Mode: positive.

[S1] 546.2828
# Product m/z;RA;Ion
528.3165;1000;
361.2827;891;
441.2385;172;C23H38O6P+
287.2950;66;C18H39O2+
269.2946;57;
529.3489;48;
459.2948;34;
537.9802;32;
361.9000;29;
399.3365;27;
Composition C26H45NO9P+; not identified further. This scan alone may not settle the call. Retention time: 634 s.

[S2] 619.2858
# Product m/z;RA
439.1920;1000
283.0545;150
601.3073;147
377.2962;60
A weak lead: LPI 18:2, C27H49O12P, [M+Na]+. This scan alone may not settle the call. Retention time: 636 s.

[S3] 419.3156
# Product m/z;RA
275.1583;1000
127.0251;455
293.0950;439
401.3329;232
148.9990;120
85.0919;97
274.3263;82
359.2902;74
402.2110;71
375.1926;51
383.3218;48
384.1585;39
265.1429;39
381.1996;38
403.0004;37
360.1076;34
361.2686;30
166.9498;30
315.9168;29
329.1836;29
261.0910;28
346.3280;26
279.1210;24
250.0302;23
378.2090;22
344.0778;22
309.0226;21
Ion formula probably C26H43O4+. Much of the strong signal is not assigned to this ion. Retention time: 639 s.

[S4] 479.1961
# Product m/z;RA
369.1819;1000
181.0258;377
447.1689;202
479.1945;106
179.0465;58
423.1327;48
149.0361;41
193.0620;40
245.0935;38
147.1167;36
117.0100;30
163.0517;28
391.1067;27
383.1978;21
Losses from the precursor: CH4O to 447.1689. Ranked ion formulas (unconfirmed): C21H37O8P2+ 0.24. Retention time: 641 s.

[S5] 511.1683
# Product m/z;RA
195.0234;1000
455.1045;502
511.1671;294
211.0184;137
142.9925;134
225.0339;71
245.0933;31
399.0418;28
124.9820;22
Losses from the precursor: C4H8 to 455.1045. Retention time: 644 s.

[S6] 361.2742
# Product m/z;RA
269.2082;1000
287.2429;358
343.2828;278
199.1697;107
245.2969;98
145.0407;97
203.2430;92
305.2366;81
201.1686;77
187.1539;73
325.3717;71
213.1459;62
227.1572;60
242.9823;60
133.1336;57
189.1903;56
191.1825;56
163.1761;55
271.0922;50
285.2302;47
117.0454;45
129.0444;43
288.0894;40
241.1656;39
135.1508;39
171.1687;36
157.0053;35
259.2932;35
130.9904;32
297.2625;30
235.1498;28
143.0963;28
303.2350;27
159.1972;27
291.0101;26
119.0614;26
Composition C23H37O3+; not identified further. This scan alone may not settle the call. Much of the strong signal is not assigned to this ion. Retention time: 661 s.

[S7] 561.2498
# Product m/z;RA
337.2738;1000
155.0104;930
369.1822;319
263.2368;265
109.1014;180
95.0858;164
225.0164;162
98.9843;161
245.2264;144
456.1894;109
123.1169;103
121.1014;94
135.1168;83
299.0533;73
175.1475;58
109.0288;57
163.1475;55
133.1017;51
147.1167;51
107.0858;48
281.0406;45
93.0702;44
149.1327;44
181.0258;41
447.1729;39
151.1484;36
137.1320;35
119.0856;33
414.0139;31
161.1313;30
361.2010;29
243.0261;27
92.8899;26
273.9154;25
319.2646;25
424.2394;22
Small ions: 163.1475 C12H19+, 147.1167 C11H15+, 135.1168 C10H15+, 133.1017 C10H13+, 123.1169 C9H15+, 121.1014 C9H13+, 109.1014 C8H13+, 109.0288 C6H5O2+, 95.0858 C7H11+. Retention time: 661 s.

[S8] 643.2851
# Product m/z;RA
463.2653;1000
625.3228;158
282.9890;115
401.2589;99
Probably LPI 20:4, C29H49O12P, as [M+Na]+. This scan alone may not settle the call. Retention time: 665 s.

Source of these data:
Source: Homo sapiens
Mass spectrometer: LTQ Orbitrap Velos
Material: cultured lung cells, lipid extract
Treatment: mock infection
Time: 36 h
Method: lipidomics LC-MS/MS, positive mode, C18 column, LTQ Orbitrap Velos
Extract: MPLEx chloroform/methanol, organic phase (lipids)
Strain: Calu-3
Project: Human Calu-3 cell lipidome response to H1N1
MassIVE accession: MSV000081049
